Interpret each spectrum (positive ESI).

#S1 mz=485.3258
121.1015 0.07 C9H13+
135.1176 0.08 C10H15+
149.0969 0.15 C10H13O+
159.1189 0.11
163.1475 0.06 C12H19+
171.1198 0.09
173.1314 0.11
175.1471 0.18 C13H19+
185.1315 0.13 C14H17+
187.1470 0.08 C14H19+
199.1462 0.08
205.1570 0.06
231.1362 0.07
233.1529 0.06 C15H21O2+
421.3078 0.17 C29H41O2+
439.3217 0.56 C29H43O3+
440.3251 0.10
449.3071 0.16 C30H41O3+
467.3137 0.43 C30H43O4+
468.3205 0.11
469.3263 0.09
485.3252 1.00 C30H45O5+ (precursor)
Which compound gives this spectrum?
Likely formula C30H44O5 ([M+H]+, ion C30H45O5+). Estimated probability 0.75. Observed at 376 s.

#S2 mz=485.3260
119.0847 0.11 C9H11+
149.0968 0.14 C10H13O+
157.1008 0.10 C12H13+
159.1154 0.09
161.1304 0.11
173.1292 0.07
175.1490 0.18 C13H19+
183.1186 0.08 C14H15+
185.1324 0.13 C14H17+
189.1622 0.09
199.1476 0.15 C15H19+
203.1436 0.09 C14H19O+
211.1472 0.08 C16H19+
233.1510 0.11
421.3091 0.13 C29H41O2+
439.3186 0.52 C29H43O3+
440.3228 0.11
449.3035 0.11 C30H41O3+
467.3160 0.34 C30H43O4+
468.3146 0.08
469.3317 0.16
485.3230 1.00
Identity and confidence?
Likely formula C30H44O5 ([M+H]+, ion C30H45O5+). Likely class: Prenol lipids. Estimated probability 0.75. Observed at 377 s.

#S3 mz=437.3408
81.0699 0.08 C6H9+
121.1014 0.13 C9H13+
133.1005 0.20 C10H13+
145.1013 0.13 C11H13+
147.1066 0.08
149.1322 0.23 C11H17+
155.0855 0.08 C12H11+
157.1007 0.08 C12H13+
159.1161 0.22 C12H15+
161.1340 0.07 C12H17+
173.1282 0.07
177.1638 0.16 C13H21+
203.1768 0.10
209.1349 0.08
221.1498 0.07
327.2314 0.08 C22H31O2+
335.2299 0.09
381.2751 0.14
395.3263 0.09
417.3027 0.09
419.3283 0.14 C30H43O+
437.3412 1.00 C30H45O2+ (precursor)
What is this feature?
Tentative composition C30H45O2+. Estimated probability 0.84. Observed at 377 s.
Candidates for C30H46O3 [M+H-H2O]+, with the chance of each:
- 3-Hydroxy-11-ursen-28,13-olide, CC1CCC23CCC4(C)C5(C)CCC6C(C)(C)C(O)CCC6(C)C5C=CC4(OC2=O)C3C1C 0.14
- not listed 0.86

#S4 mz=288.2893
85.0645 0.04 C5H9O+
100.0687 0.04
106.0834 0.04
109.1010 0.07 C8H13+
123.1136 0.07
149.1295 0.04
159.1186 0.05
190.2177 0.04
201.1970 0.05
211.1564 0.05
216.1259 0.04
218.1194 0.04
240.2630 0.15
245.1443 0.04
246.1905 0.04
253.2742 0.07
257.1634 0.04
270.2487 0.04
270.2787 0.50 C17H36NO+
271.2801 0.10
286.2732 0.04
288.2887 1.00 C17H38NO2+ (precursor)
Identity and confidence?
Tentative composition C17H38NO2+. Estimated probability 0.84. Observed at 380 s.

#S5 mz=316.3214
85.1032 0.02
88.0763 0.03 C4H10NO+
97.1015 0.01 C7H13+
106.0866 0.09 C4H12NO2+
107.0883 0.01
109.1009 0.01 C8H13+
135.1193 0.01
147.1174 0.01
178.0674 0.01
179.1545 0.01
215.1230 0.01
253.2176 0.01
257.1444 0.01
265.1578 0.01
270.2754 0.01
279.2306 0.01
282.2812 0.01 C18H36NO+
283.1512 0.01
295.6752 0.01
298.3006 0.01
300.2883 0.01 C18H38NO2+
316.3206 1.00 C19H42NO2+ (precursor)
Which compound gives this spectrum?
Tentative composition C19H42NO2+. Estimated probability 0.87. Observed at 380 s.
Candidates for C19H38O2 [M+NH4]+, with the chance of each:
- FA 19:0, CCCCCCCCCCCCCCCCCCC(=O)O 0.25
- Methyl stearate, CCCCCCCCCCCCCCCCCC(=O)OC 0.16
- not listed 0.59

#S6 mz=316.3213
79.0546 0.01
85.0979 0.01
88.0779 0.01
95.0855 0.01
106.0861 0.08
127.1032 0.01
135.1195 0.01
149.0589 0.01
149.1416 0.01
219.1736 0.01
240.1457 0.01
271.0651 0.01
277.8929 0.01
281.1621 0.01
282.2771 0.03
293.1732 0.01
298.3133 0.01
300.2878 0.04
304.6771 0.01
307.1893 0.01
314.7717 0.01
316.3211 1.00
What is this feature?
The ion is C19H42NO2+. Observed at 381 s.

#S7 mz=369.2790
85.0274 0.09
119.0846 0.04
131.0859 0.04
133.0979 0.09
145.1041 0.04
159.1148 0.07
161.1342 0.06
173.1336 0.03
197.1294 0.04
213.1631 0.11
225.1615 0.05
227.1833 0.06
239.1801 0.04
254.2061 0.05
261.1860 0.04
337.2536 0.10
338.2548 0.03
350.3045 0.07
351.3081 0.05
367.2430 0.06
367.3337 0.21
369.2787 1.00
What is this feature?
Tentative composition C25H37O2+. Observed at 382 s.

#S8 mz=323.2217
85.0336 0.07
93.0650 0.10
95.0866 0.08 C7H11+
97.1002 0.06 C7H13+
123.0448 1.00 C7H7O2+
124.0484 0.08
130.0860 0.06
149.0621 0.09
159.1193 0.06
163.1458 0.10
170.8517 0.06
189.0928 0.13
189.1305 0.07
201.1631 0.06 C15H21+
232.0659 0.07
243.1418 0.06
279.1309 0.06
297.1870 0.07
300.2145 0.07
305.2125 0.65 C19H29O3+
306.2166 0.27
312.6765 0.07
Which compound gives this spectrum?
Likely formula C19H30O4 ([M+H]+, ion C19H31O4+). Estimated probability 0.82. Observed at 384 s.
Candidates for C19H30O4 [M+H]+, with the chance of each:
- 1-(3,5-dihydroxyphenyl)-12-hydroxytridecan-2-one, CC(O)CCCCCCCCCC(=O)Cc1cc(O)cc(O)c1 0.13
- not listed 0.87

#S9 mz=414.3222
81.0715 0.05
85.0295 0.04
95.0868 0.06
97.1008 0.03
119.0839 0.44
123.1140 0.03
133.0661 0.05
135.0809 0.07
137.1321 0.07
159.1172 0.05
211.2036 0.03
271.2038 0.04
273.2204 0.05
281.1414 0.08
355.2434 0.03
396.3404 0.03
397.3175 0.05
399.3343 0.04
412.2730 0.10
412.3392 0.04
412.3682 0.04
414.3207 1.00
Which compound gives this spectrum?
Tentative composition C23H44NO5+. This scan alone may not settle the call. Observed at 385 s.

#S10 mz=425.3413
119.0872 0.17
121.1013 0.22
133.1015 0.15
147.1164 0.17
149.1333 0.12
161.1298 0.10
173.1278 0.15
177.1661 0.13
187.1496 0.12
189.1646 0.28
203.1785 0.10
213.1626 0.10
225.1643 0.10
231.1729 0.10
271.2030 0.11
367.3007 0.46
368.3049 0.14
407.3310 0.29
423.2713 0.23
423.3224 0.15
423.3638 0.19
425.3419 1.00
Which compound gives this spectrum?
Tentative composition C29H45O2+. Observed at 386 s.

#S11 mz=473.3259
119.0853 0.25 C9H11+
135.1173 0.20 C10H15+
145.1033 0.17
147.1159 0.28 C11H15+
159.1174 0.22 C12H15+
161.1322 0.17 C12H17+
173.1336 0.37 C13H17+
175.1456 0.17
177.1639 0.51 C13H21+
187.1476 0.17 C14H19+
189.1301 0.22
189.1638 0.26 C14H21+
191.1772 0.17
203.1808 0.19 C15H23+
215.1425 0.17 C15H19O+
233.1520 0.20
409.3058 0.79
410.3078 0.28
427.3201 0.74 C28H43O3+
455.3145 0.86 C29H43O4+
456.3184 0.25
473.3238 1.00 C29H45O5+ (precursor)
Annotation?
Likely formula C29H44O5 ([M+H]+, ion C29H45O5+). Estimated probability 0.84. Observed at 386 s.

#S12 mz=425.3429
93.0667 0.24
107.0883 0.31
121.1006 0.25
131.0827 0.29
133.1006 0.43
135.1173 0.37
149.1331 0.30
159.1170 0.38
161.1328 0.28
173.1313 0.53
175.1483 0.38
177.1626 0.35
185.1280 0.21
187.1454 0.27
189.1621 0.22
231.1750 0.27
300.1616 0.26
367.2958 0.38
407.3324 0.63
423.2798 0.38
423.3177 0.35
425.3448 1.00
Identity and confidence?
The ion is C29H45O2+. Observed at 387 s.

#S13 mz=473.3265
95.0867 0.19 C7H11+
149.1330 0.21 C11H17+
161.1322 0.47 C12H17+
165.0919 0.19 C10H13O2+
173.1304 0.39
175.1489 0.36 C13H19+
177.1630 0.46 C13H21+
189.1613 0.19
193.1597 0.22 C13H21O+
201.1660 0.20
203.1808 0.23 C15H23+
205.1216 0.23 C13H17O2+
219.1750 0.19 C15H23O+
381.3123 0.20
409.3086 0.84 C28H41O2+
427.3188 0.73 C28H43O3+
428.3287 0.27 C28H44O3+•
453.3403 0.23
457.3629 0.25
471.3085 0.38
471.3474 0.22
473.3272 1.00 C29H45O5+ (precursor)
What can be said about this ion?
Likely formula C29H44O5 ([M+H]+, ion C29H45O5+). Estimated probability 0.84. Observed at 388 s.

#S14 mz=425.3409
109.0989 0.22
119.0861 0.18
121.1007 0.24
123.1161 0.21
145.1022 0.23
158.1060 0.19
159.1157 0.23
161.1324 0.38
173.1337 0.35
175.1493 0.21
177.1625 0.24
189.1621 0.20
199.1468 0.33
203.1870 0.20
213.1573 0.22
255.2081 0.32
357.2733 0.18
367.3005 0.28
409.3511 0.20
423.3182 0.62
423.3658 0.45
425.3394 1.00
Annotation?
Tentative composition C29H45O2+. Observed at 388 s.

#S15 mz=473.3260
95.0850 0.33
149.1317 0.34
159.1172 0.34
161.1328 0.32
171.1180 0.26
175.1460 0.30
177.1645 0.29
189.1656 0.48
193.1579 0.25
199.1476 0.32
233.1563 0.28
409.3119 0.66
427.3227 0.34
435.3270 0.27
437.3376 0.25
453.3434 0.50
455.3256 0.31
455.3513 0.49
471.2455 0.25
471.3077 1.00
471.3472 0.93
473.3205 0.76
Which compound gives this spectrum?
Neutral losses: CH2O2 to 427.3227, CH2O2 + H2O to 409.3119. By mass alone: 171.1180 C13H15+, 161.1328 C12H17+, 159.1172 C12H15+. No confident formula. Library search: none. Observed at 389 s.

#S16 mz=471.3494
109.1018 0.19 C8H13+
133.1016 0.22 C10H13+
145.1041 0.20
147.1160 0.19 C11H15+
149.1313 0.26
159.1173 0.26 C12H15+
161.1316 0.28 C12H17+
175.1505 0.24
187.1485 0.36 C14H19+
189.1643 0.23 C14H21+
201.1631 0.54 C15H21+
213.1679 0.22
219.1724 0.23
407.3290 0.50 C29H43O+
425.3456 0.30
435.3231 0.54 C30H43O2+
451.3178 0.44
453.3362 0.51 C30H45O3+
455.3109 0.24
469.3232 0.44
469.3596 0.32
471.3484 1.00 C30H47O4+ (precursor)
Best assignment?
Tentatively C=C(C)C1CCC2(C(=O)O)CCC3(C)C(CCC4C5(C)CCC(=O)C(C)(C)C5C(O)CC43C)C12 (C30H46O4, [M+H]+). Likely class: Prenol lipids. Estimated probability 0.50. Observed at 390 s.
Candidates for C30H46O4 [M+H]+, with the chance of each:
- C=C(C)C1CCC2(C(=O)O)CCC3(C)C(CCC4C5(C)CCC(=O)C(C)(C)C5C(O)CC43C)C12 0.50
- Gypsogenin, CC1(C)CCC2(C(=O)O)CCC3(C)C(=CCC4C5(C)CCC(O)C(C)(C=O)C5CCC43C)C2C1 0.08
- C=C(C)C1CCC2(C(=O)O)CCC3(C)C(CCC4C5(C)CCC(=O)C(C)(CO)C5CCC43C)C12 0.05
- not listed 0.37

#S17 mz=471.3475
119.0866 0.15 C9H11+
133.1027 0.16 C10H13+
149.1332 0.15 C11H17+
159.1153 0.15
161.1334 0.11 C12H17+
171.1185 0.13 C13H15+
175.1480 0.18 C13H19+
177.1659 0.15
187.1456 0.19
189.1649 0.19 C14H21+
201.1643 0.22 C15H21+
219.1756 0.16 C15H23O+
235.1710 0.10 C15H23O2+
423.3221 0.12
425.3439 0.13 C29H45O2+
435.3209 0.17
436.3307 0.11
451.3188 0.20
453.3364 0.27 C30H45O3+
469.2965 0.25
469.3297 0.25
471.3456 1.00 C30H47O4+ (precursor)
Best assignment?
Likely formula C30H46O4 ([M+H]+, ion C30H47O4+). Estimated probability 0.89. Observed at 391 s.
Candidates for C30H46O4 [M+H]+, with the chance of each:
- C=C(C)C1CCC2(C(=O)O)CCC3(C)C(CCC4C5(C)CCC(=O)C(C)(C)C5C(O)CC43C)C12 0.27
- Gypsogenin, CC1(C)CCC2(C(=O)O)CCC3(C)C(=CCC4C5(C)CCC(O)C(C)(C=O)C5CCC43C)C2C1 0.08
- Zizyberanalic acid, C=C(C)C1CCC2(C(=O)O)CCC3(C)C(CCC4C5(C)C(C=O)C(O)C(C)(C)C5CCC43C)C12 0.03
- not listed 0.62

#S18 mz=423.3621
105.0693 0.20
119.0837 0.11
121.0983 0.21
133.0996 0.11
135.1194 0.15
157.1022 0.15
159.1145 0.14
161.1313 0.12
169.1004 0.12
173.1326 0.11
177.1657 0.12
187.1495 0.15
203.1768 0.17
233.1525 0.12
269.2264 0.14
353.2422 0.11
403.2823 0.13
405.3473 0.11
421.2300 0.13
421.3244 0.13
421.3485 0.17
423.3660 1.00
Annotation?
Tentative composition C30H47O+. Observed at 393 s.

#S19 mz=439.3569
95.0870 0.17 C7H11+
109.1013 0.28 C8H13+
119.0857 0.18 C9H11+
123.1144 0.23
133.1017 0.17 C10H13+
135.1164 0.17 C10H15+
149.1348 0.20
163.1516 0.15
187.1486 0.12 C14H19+
189.1628 0.36 C14H21+
191.1772 0.33
201.1655 0.21 C15H21+
203.1784 0.45 C15H23+
205.1941 0.25 C15H25+
215.1787 0.15 C16H23+
217.1995 0.13
247.1684 0.18 C16H23O2+
299.2582 0.90
300.2602 0.19
421.3126 0.15
437.1893 0.15
439.3545 1.00 C30H47O2+ (precursor)
What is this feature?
The ion is C30H47O2+. Estimated probability 1.00. Observed at 394 s.
Candidates, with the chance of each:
- Oleanolic acid, CC1(C)CCC2(C(=O)O)CCC3(C)C(=CCC4C5(C)CCC(O)C(C)(C)C5CCC43C)C2C1 as [M+H-H2O]+ 0.10
- CC1(C)CCC2(C(=O)O)CCC3(C)C(=CCC4C5(C)CC=CC(C)(C)C5CCC43C)C2C1 as [M+H]+ 0.07
- Ursolic acid, CC1CCC2(C(=O)O)CCC3(C)C(=CCC4C5(C)CCC(O)C(C)(C)C5CCC43C)C2C1C as [M+H-H2O]+ 0.06
- Ursolic acid (Malol), CC1CC(C(=O)O)C2CCC3(C)C(=CCC4C5(C)CCC(O)C(C)(C)C5CCC43C)C2C1C as [M+H-H2O]+ 0.04
- Dulcioic acid, CC1C(C(=O)O)CCC2(C)CCC3(C)C(=CCC4C5(C)CCC(O)C(C)(C)C5CCC43C)C12 as [M+H-H2O]+ 0.03
- not listed 0.70

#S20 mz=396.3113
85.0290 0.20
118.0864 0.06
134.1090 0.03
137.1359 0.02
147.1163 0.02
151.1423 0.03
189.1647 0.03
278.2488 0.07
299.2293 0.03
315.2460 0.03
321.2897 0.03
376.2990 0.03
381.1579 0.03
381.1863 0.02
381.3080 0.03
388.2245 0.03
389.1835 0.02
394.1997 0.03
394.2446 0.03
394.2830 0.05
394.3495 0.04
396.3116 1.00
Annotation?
Tentative composition C23H42NO4+. Observed at 394 s.

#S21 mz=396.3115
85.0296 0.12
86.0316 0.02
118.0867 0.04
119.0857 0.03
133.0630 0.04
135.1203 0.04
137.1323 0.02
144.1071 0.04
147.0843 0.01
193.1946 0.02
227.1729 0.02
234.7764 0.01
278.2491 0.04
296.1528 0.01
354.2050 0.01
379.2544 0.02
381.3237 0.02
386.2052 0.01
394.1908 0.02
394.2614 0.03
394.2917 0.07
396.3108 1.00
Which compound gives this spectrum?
Tentative composition C23H42NO4+. Observed at 395 s.

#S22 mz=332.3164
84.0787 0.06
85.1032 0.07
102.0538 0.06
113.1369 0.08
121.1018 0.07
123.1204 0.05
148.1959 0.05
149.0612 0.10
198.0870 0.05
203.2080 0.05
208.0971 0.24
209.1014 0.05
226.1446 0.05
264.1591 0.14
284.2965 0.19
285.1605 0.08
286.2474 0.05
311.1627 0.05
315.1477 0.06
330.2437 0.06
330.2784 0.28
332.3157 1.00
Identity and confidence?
Tentative composition C19H42NO3+. This scan alone may not settle the call. Observed at 396 s.

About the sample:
Species: Mus musculus
Mass spectrometer: maXis
Material: cecum
Treatment: saline, Streptococcus
Data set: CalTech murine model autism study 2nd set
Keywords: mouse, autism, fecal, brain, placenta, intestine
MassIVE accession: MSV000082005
